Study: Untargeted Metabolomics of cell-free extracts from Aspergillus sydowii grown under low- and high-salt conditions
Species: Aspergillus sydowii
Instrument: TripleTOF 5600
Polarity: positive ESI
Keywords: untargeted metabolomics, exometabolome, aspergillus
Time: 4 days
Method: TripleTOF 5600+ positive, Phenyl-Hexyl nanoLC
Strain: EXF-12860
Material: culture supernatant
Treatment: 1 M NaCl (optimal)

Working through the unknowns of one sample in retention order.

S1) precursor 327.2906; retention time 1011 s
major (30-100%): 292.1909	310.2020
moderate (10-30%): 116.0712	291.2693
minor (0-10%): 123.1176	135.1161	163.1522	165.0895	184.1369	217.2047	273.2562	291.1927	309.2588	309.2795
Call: Neutral losses: 2 H2O to 291.2693. Ion formula probably C20H39O3+. Another ion of the same compound would help confirm this. Some main peaks are unassigned, so the spectrum may be mixed.

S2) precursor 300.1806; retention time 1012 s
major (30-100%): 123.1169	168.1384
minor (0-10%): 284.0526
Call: Neutral losses: C5H8O4 to 168.1384. Ion formula probably C15H26NO5+. This scan alone may not settle the call.

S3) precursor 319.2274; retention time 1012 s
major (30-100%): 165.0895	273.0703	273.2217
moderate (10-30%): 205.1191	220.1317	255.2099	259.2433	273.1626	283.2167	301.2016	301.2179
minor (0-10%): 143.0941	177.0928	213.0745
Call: Neutral losses: H2O to 301.2179, CH2O2 to 273.2217, CH2O2 + H2O to 255.2099. Assigned ions: 301.2179 C20H29O2+, 273.2217 C19H29O+, 255.2099 C19H27+, 177.0928 C11H13O2+. Ion C20H31O3+, likely [M+H]+ of C20H30O3; structure open.

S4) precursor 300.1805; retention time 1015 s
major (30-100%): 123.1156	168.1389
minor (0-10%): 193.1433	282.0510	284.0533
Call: Neutral losses: C5H8O4 to 168.1389. Ion formula probably C15H26NO5+. This scan alone may not settle the call.

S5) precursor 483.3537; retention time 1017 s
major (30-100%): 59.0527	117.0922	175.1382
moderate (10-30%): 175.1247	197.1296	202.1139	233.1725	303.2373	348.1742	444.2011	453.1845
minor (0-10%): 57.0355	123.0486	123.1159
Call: Fragments: 123.1159 C9H15+, 117.0922 C6H13O2+. [M+H]+ of C24H50O9, probably PPG (8), CC(O)COC(C)COC(C)COC(C)COC(C)COC(C)COC(C)COC(C)CO.

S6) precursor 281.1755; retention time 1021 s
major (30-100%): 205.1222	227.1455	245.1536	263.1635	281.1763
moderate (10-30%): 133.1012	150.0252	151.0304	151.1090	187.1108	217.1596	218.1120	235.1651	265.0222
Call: Neutral losses: 2 H2O to 245.1536, 3 H2O to 227.1455, CH2O2 + H2O to 217.1596. Fragment formulas: 263.1635 C16H23O3+, 245.1536 C16H21O2+, 205.1222 C13H17O2+. Ion formula C16H25O4+; adduct and structure open.

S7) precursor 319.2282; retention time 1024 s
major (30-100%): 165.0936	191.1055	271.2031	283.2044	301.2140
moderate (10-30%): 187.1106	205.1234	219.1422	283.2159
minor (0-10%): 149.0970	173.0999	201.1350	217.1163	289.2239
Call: Ion formula C20H31O3+; adduct and structure open. This scan alone may not settle the call.

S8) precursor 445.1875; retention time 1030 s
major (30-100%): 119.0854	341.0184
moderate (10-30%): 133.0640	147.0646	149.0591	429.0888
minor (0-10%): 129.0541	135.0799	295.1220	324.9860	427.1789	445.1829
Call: Likely siloxane background ion.

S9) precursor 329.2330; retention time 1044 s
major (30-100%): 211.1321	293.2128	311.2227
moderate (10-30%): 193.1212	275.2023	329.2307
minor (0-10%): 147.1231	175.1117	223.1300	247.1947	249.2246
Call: Neutral losses: H2O to 311.2227, 2 H2O to 293.2128, 3 H2O to 275.2023. Ion C18H33O5+, likely [M+H]+ of C18H32O5; structure open.

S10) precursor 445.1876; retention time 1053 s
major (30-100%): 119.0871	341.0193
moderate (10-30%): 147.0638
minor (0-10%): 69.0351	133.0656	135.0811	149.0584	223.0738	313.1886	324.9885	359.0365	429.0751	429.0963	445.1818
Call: Likely siloxane background ion.

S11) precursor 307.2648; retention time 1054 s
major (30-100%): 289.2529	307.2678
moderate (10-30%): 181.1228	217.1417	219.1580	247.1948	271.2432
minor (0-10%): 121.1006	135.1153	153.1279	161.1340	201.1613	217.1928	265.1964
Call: Neutral losses: H2O to 289.2529, 2 H2O to 271.2432. By mass alone: 161.1340 C12H17+. Formula: undetermined. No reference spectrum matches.

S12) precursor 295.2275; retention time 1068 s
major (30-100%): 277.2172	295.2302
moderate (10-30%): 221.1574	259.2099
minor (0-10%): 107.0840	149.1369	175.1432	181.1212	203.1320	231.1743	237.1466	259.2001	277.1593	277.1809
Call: Neutral losses: H2O to 277.2172. Candidate ion formulas, none certain: C18H31O3+ (score 0.93, explains 34%). If right, neutral C18H30O3, [M+H]+. Under C18H31O3+: fragment formulas: 277.2172 C18H29O2+, 181.1212 C11H17O2+. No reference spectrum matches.

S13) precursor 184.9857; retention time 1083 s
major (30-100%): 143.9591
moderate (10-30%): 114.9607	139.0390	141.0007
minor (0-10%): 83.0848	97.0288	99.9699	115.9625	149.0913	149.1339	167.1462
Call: Likely inorganic or metal-containing ion.

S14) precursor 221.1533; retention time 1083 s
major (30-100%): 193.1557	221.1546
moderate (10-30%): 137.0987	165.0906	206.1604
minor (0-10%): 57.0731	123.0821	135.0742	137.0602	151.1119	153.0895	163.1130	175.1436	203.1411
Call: Neutral losses: C4H8 to 165.0906, C5H8 to 153.0895. Ion formula C14H21O2+; adduct and structure open. This scan alone may not settle the call.

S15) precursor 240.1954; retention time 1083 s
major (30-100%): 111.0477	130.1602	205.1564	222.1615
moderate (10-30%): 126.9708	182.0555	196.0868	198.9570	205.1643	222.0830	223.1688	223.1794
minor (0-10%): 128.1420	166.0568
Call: Neutral losses: NH3 to 223.1688. By mass alone: 130.1602 C8H20N+. Formula: undetermined. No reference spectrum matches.

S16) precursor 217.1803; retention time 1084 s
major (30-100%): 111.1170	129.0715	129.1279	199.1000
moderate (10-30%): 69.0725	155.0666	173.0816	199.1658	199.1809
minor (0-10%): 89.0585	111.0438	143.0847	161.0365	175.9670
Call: Ion formula probably C12H25O3+. Another ion of the same compound would help confirm this.

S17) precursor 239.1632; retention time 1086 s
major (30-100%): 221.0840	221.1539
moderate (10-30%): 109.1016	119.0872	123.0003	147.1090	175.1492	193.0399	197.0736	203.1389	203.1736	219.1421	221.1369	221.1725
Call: Neutral losses: H2O to 221.1539. By mass alone: 109.1016 C8H13+. Formula: undetermined. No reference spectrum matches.

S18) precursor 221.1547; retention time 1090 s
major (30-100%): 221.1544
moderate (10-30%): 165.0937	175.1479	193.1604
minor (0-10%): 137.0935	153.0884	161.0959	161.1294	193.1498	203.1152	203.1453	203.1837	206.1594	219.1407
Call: Neutral losses: H2O to 203.1453, CO to 193.1604. Ion formula C14H21O2+; adduct and structure open. This scan alone may not settle the call.

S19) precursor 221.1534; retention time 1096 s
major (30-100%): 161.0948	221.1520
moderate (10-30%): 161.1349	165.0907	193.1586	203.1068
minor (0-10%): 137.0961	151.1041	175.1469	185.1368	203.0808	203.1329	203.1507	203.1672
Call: Neutral losses: CO to 193.1586, CH2O2 to 175.1469, C4H8 to 165.0907. Ion formula C14H21O2+; adduct and structure open. This scan alone may not settle the call.

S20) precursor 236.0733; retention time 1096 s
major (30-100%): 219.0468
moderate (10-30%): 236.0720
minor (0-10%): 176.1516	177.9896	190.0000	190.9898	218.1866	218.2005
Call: Neutral losses: NH3 to 219.0468. [M+NH4]+ of C12H10O2S, probably Diphenylsulfone, O=S(=O)(c1ccccc1)c1ccccc1. This scan alone may not settle the call.
Chance of each structure for C12H10O2S [M+NH4]+: 0.76 Diphenylsulfone, O=S(=O)(c1ccccc1)c1ccccc1; 0.24 none of these

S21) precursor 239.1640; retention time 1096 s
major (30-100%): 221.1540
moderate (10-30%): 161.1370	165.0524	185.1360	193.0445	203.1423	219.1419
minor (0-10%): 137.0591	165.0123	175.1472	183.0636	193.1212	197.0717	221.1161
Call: Neutral losses: H2O to 221.1540, 2 H2O to 203.1423. Candidate ion formulas, none certain: C14H23O3+ (score 0.89, explains 35%). If right, neutral C14H22O3, [M+H]+. Under C14H23O3+: main product ions: 221.1540 C14H21O2+, 203.1423 C14H19O+, 175.1472 C13H19+. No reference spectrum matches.

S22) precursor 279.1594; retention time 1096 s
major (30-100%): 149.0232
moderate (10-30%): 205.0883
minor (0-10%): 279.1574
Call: Tentatively Dibutyl phthalate, CCCCOC(=O)c1ccccc1C(=O)OCCCC or a related isomer (C16H22O4, [M+H]+).
Chance of each structure for C16H22O4 [M+H]+: 0.39 Dibutyl phthalate, CCCCOC(=O)c1ccccc1C(=O)OCCCC; 0.08 Butyl isobutyl phthalate, CCCCOC(=O)c1ccccc1C(=O)OCC(C)C; 0.04 Octyl hydrogen phthalate, CCCCCCCCOC(=O)c1ccccc1C(=O)O; 0.49 none of these

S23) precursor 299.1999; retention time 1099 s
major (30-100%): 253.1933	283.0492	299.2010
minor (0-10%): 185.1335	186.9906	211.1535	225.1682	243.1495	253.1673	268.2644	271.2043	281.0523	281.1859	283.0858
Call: Neutral losses: CO to 271.2043, CH2O2 to 253.1933. Ion C20H27O2+, likely [M+H]+ of C20H26O2; structure open.

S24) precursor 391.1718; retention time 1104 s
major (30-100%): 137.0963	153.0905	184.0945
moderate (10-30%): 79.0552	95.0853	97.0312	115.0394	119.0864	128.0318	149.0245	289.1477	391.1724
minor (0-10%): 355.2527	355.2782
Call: By mass alone: 119.0864 C9H11+, 115.0394 C5H7O3+, 79.0552 C6H7+. Formula: undetermined. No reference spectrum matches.

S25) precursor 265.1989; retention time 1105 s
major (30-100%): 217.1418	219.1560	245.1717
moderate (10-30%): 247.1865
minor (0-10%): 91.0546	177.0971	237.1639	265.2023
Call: Neutral losses: C2H6O to 219.1560. By mass alone: 91.0546 C7H7+. Formula: undetermined. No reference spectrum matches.

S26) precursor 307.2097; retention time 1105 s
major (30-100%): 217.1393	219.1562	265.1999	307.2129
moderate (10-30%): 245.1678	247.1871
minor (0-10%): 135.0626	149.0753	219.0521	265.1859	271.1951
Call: Neutral losses: C2H2O to 265.1999, C2H4O2 to 247.1871. Formula: undetermined. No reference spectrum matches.

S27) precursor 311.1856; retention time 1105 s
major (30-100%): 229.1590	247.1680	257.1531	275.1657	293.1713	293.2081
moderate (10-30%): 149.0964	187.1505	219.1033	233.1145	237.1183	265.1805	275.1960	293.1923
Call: Neutral losses: 2 H2O to 275.1657, CH2O2 to 265.1805, 3 H2O to 257.1531, CH2O2 + H2O to 247.1680. Fragments: 275.1657 C17H23O3+, 257.1531 C17H21O2+, 229.1590 C16H21O+. Ion C17H27O5+, likely [M+H]+ of C17H26O5; structure open.
Chance of each structure for C17H26O5 [M+H]+: 0.19 CC(C)CC12CCC3C(C)CCC4CC(=O)OC(O1)C43OO2; 0.14 CCCC1C(=O)OC2OC3(C)CCC4C(C)CCC1C24OO3; 0.67 none of these

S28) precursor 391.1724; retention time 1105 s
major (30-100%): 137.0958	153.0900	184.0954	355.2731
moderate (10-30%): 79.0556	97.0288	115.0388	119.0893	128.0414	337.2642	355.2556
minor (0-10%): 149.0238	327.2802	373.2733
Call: By mass alone: 115.0388 C5H7O3+, 79.0556 C6H7+. Formula: undetermined. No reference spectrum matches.

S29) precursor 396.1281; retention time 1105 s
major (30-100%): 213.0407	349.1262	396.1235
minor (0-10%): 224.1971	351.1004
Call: Candidate ion formulas, none certain: C18H22NO9+ (score 0.55, explains 69%). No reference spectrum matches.
